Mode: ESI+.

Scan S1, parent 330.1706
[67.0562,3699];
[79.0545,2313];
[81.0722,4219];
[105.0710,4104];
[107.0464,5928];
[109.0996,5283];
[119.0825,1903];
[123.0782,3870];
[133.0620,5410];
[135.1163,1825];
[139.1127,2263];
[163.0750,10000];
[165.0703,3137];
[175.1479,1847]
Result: Tentative composition C19H24NO4+. Some main peaks are unassigned, so the spectrum may be mixed. Eluted at 325 s.

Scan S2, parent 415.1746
[137.0611,4585] "C8H9O2+";
[151.0418,1520];
[165.0659,1323];
[210.0742,2688];
[225.0896,2319] "C15H13O2+";
[225.1097,1237];
[238.0634,2861];
[253.0858,3442] "C16H13O3+";
[270.0893,3047];
[281.0819,10000] "C17H13O4+";
[285.1140,1740] "C17H17O4+";
[292.2027,1761];
[369.1004,3562];
[376.2720,4597]
Result: Ion C23H27O7+, likely [M+H]+ of C23H26O7; structure open. A better scan would help confirm this. Eluted at 324 s.

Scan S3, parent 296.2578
[55.0566,4331];
[67.0557,6636] "C5H7+";
[69.0724,6621];
[79.0547,8022] "C6H7+";
[81.0711,9341] "C6H9+";
[91.0542,5088] "C7H7+";
[93.0704,6792] "C7H9+";
[95.0862,8291] "C7H11+";
[107.0844,6597] "C8H11+";
[109.1016,5010] "C8H13+";
[113.0956,6362] "C7H13O+";
[135.1170,5586] "C10H15+";
[261.2197,9028] "C18H29O+ (H2O + NH3 lost)";
[279.2323,10000] "C18H31O2+ (NH3 lost)"
Result: Tentative composition C18H34NO2+. Eluted at 330 s.

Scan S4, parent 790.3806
[105.0702,2617] "C8H9+";
[121.0654,1266] "C8H9O+";
[147.0660,524] "C6H11O4+";
[267.1237,2178] "C14H19O5+";
[281.1032,558] "C14H17O6+";
[369.1709,558] "C22H25O5+";
[387.1794,10000] "C22H27O6+";
[388.1840,446];
[404.2061,2642] "C22H30NO6+"
Result: Ion C44H56NO12+, likely [2M+NH4]+ of C22H26O6; structure open. Another ion of the same compound would help confirm this. Eluted at 326 s.

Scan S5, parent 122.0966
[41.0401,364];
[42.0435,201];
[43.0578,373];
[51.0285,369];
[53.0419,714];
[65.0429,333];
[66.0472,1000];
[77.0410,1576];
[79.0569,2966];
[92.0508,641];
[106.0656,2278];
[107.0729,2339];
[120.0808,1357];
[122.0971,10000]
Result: Composition C8H12N+; not identified further. A better scan would help confirm this. Eluted at 332 s.

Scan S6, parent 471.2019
[151.0767,4106] "C9H11O2+";
[163.0396,6938] "C9H7O3+";
[177.0542,2749] "C10H9O3+";
[191.1080,1436] "C12H15O2+";
[205.1221,4177] "C13H17O2+";
[309.0760,1500] "C18H13O5+";
[337.1017,2452];
[339.0902,5566] "C19H15O6+";
[357.0935,3010];
[395.1409,2502];
[397.1313,10000] "C22H21O7+ (C4H10O lost)";
[415.1445,6919];
[425.1249,2830];
[453.1925,1896] "C26H29O7+ (H2O lost)"
Result: Ion C26H31O8+, likely [M+H]+ of C26H30O8; structure open. Eluted at 333 s.

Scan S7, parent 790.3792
[105.0707,2435] "C8H9+";
[121.0655,781] "C8H9O+";
[267.1240,1075] "C14H19O5+";
[387.1820,10000] "C22H27O6+";
[404.2083,2576] "C22H30NO6+"
Result: Ion C44H56NO12+, likely [2M+NH4]+ of C22H26O6; structure open. Another ion of the same compound would help confirm this. Eluted at 330 s.

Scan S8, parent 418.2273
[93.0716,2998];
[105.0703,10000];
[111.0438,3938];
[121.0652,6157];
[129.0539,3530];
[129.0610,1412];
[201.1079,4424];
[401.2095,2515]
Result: Fragments with one fitting formula: 105.0703 C8H9+, 93.0716 C7H9+. Eluted at 325 s.

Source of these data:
Source given for the study: unidentified soil organisms
Instrument: TripleTOF 5600
Study design: Untargeted metabolomics of soil samples was used to study how soil metabolites change under different nitrogen deposition conditions.
Method: positive mode, TripleTOF 5600
Material: soil
Dataset: Nitrogen deposition soil samples
Repository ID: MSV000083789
